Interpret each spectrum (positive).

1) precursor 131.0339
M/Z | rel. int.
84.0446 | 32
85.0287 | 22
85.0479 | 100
Ion C5H7O4+, likely [M+H]+ of C5H6O4; structure open. Some main peaks are unassigned, so the spectrum may be mixed. Observed at 1.4 min.

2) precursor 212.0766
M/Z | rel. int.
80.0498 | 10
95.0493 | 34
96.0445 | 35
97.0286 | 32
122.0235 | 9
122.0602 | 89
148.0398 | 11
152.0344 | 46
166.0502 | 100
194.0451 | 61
Ion formula probably C6H14NO7+. This scan alone may not settle the call. Some main peaks are unassigned, so the spectrum may be mixed. Observed at 1.6 min.

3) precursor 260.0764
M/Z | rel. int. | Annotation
84.0446 | 26 | C4H6NO+ (C6H8O6 lost)
84.0810 | 24 | C5H10N+ (C5H4O7 lost)
86.0966 | 81 | 
97.0286 | 27 | C5H5O2+ (C5H9NO5 lost)
101.0235 | 44 | C4H5O3+ (C6H9NO4 lost)
130.0501 | 77 | C5H8NO3+ (C5H6O4 lost)
147.0766 | 100 | 
160.0607 | 32 | C6H10NO4+ (C4H4O3 lost)
212.0556 | 58 | C9H10NO5+ (CH4O2 lost)
260.0763 | 78 | C10H14NO7+ precursor
Composition C10H14NO7+; not identified further. This scan alone may not settle the call. Observed at 1.7 min.

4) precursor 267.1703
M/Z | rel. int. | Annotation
72.0812 | 71 | C4H10N+ (C10H13NO3 lost)
137.0599 | 100 | C8H9O2+ (C6H14N2O lost)
179.0706 | 24 | C10H11O3+ (C4H12N2 lost)
250.1440 | 86 | C14H20NO3+ (NH3 lost)
267.1704 | 63 | C14H23N2O3+ precursor
Tentatively COc1cc(CCC(=O)NCCCCN)ccc1O or a related isomer (C14H22N2O3, [M+H]+). Observed at 1.9 min.
Candidates for C14H22N2O3 [M+H]+, with the chance of each: COc1cc(CCC(=O)NCCCCN)ccc1O (45%); something else (55%)

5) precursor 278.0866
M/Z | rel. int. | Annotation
84.0446 | 100 | C4H6NO+ (C6H10O7 lost)
85.0479 | 54 | 
102.0551 | 27 | C4H8NO2+ (C6H8O6 lost)
103.0584 | 15 | 
130.0501 | 45 | C5H8NO3+ (C5H8O5 lost)
131.0536 | 36 | 
148.0606 | 46 | C5H10NO4+ (C5H6O4 lost)
149.0643 | 41 | 
185.0685 | 36 | C8H11NO4+•
260.0765 | 29 | C10H14NO7+ (H2O lost)
Ion formula probably C10H16NO8+. Observed at 1.9 min.

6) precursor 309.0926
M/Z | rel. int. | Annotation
76.0218 | 33 | 
81.0337 | 27 | C5H5O+
87.0555 | 54 | C3H7N2O+
108.0445 | 26 | C6H6NO+
122.0602 | 42 | C7H8NO+ (C3H9NO8 lost)
152.0345 | 28 | C7H6NO3+ (C3H11NO6 lost)
166.0501 | 33 | C8H8NO3+ (C2H9NO6 lost)
194.0450 | 62 | C9H8NO4+ (CH9NO5 lost)
211.0716 | 100 | C9H11N2O4+ (CH6O5 lost)
273.0717 | 42 | C10H13N2O7+ (2 H2O lost)
Ion C10H17N2O9+, likely [M+H]+ of C10H16N2O9; structure open. Observed at 2.0 min.
Candidates for C10H16N2O9 [M+H]+, with the chance of each: NC(=O)CC(NC(=O)C1OC(O)C(O)C(O)C1O)C(=O)O (in silico) (15%); something else (85%)

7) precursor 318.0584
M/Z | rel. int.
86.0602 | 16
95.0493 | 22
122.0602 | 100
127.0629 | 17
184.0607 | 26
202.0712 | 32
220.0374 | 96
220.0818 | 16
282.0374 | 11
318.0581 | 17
Mass differences fit 2 H2O to 282.0374, H3PO4 to 220.0818. Fragments with one fitting formula: 122.0602 C7H8NO+, 95.0493 C6H7O+, 86.0602 C4H8NO+. Candidate ion formulas, none certain: C13H13NNaO7+ 0.48. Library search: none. Observed at 2.1 min.

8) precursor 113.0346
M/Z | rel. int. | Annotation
70.0291 | 36 | C3H4NO+ (HNCO lost)
95.0241 | 4 | C4H3N2O+ (H2O lost)
96.0081 | 28 | C4H2NO2+ (NH3 lost)
113.0347 | 100 | C4H5N2O2+ precursor
[M+H]+ of C4H4N2O2, probably Uracil, O=c1cc[nH]c(=O)[nH]1. Class: Diazines. Observed at 2.1 min.
Candidates for C4H4N2O2 [M+H]+, with the chance of each: Uracil, O=c1cc[nH]c(=O)[nH]1 (79%); something else (21%)

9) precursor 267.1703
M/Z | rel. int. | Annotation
72.0812 | 72 | C4H10N+ (C10H13NO3 lost)
123.0636 | 15 | 
136.0620 | 90 | 
137.0599 | 100 | C8H9O2+ (C6H14N2O lost)
150.0553 | 16 | C8H8NO2+ (C6H15NO lost)
169.0693 | 11 | 
179.0707 | 24 | C10H11O3+ (C4H12N2 lost)
231.0698 | 16 | 
250.1440 | 87 | C14H20NO3+ (NH3 lost)
267.1704 | 66 | C14H23N2O3+ precursor
Tentatively COc1cc(CCC(=O)NCCCCN)ccc1O or a related isomer (C14H22N2O3, [M+H]+). Observed at 2.1 min.
Candidates for C14H22N2O3 [M+H]+, with the chance of each: COc1cc(CCC(=O)NCCCCN)ccc1O (43%); something else (57%)

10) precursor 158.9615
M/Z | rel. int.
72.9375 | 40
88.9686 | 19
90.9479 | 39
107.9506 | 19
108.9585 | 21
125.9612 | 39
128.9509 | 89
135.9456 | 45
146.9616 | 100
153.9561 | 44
Likely inorganic or metal-containing ion. Observed at 2.2 min.

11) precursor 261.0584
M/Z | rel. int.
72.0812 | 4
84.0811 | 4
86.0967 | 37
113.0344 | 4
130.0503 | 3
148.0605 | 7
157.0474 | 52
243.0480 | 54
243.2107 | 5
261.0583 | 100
Mass differences fit H2O to 243.0480. Fragments with one fitting formula: 113.0344 C4H5N2O2+. Formula: undetermined. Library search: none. Observed at 2.3 min.

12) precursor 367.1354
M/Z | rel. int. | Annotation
84.0446 | 46 | C4H6NO+
97.0286 | 24 | C5H5O2+
128.0708 | 72 | C6H10NO2+
130.0503 | 19 | C5H8NO3+
130.0865 | 33 | C6H12NO2+
174.0764 | 100 | C7H12NO4+ (C6H11NO6 lost)
208.0609 | 49 | C10H10NO4+ (C3H13NO6 lost)
270.0609 | 23 | C11H12NO7+ (C2H11NO3 lost)
331.1137 | 17 | C13H19N2O8+ (2 H2O lost)
367.1371 | 35 | C13H23N2O10+ precursor
Ion C13H23N2O10+, likely [M+H]+ of C13H22N2O10; structure open. Observed at 2.3 min.
Candidates for C13H22N2O10 [M+H]+, with the chance of each: O=C(CCC(NC(=O)C1OC(O)C(O)C(O)C1O)C(=O)O)NCCO (in silico) (13%); something else (87%)

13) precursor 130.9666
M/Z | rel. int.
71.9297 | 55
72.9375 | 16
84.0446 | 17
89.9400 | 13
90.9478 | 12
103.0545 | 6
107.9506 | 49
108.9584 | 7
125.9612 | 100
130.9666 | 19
Likely inorganic or metal-containing ion. Observed at 2.3 min.

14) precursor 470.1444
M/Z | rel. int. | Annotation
97.0286 | 37 | C5H5O2+
116.0167 | 25 | C4H6NOS+
130.0501 | 41 | C5H8NO3+
142.0324 | 45 | C6H8NOS+
208.0608 | 100 | C10H10NO4+
238.0715 | 43 | C11H12NO5+
245.0591 | 25 | C9H13N2O4S+
256.0817 | 34 | C11H14NO6+
274.0926 | 29 | C11H16NO7+ (C5H12N2O4S lost)
386.1023 | 66 | C15H20N3O7S+ (CH8O4 lost)
Ion C16H28N3O11S+, likely [M+H]+ of C16H27N3O11S; structure open. Observed at 2.4 min.
Candidates for C16H27N3O11S [M+H]+, with the chance of each: O=C(O)CNC(=O)C(CS)NC(=O)CCC(NCC(=O)C(O)C(O)C(O)CO)C(=O)O (in silico) (7%); O=CC(NC(CCC(=O)NC(CS)C(=O)NCC(=O)O)C(=O)O)C(O)C(O)C(O)CO (in silico) (6%); something else (87%)

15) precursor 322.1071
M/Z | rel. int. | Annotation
76.0219 | 100 | C2H6NS+
90.0551 | 44 | C3H8NO2+
90.9478 | 47 | 
151.9769 | 91 | 
176.0379 | 51 | C6H10NO3S+ (C5H10N2O3 lost)
193.0645 | 57 | C6H13N2O3S+ (C5H7NO3 lost)
203.9719 | 44 | C6H4O6S+•
205.9498 | 38 | 
231.9666 | 44 | 
277.9720 | 37 | 
Ion C11H20N3O6S+, likely [M+H]+ of C11H19N3O6S; structure open. Observed at 2.5 min.
Candidates for C11H19N3O6S [M+H]+, with the chance of each: homoglutathione, NC(CCC(=O)NC(CS)C(=O)NCCC(=O)O)C(=O)O (16%); Glu-Cys-Ala, CC(NC(=O)C(CS)NC(=O)C(N)CCC(=O)O)C(=O)O (4%); Cys-Glu-Ala, CC(NC(=O)C(CCC(=O)O)NC(=O)C(N)CS)C(=O)O (3%); something else (77%)

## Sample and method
Study organism: Solanum lycopersicum
Mass spectrometer: Q Exactive
Method: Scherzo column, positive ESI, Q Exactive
Extract: methanol-water (1:1)
Project: Tomato Endophyte Positive Mode
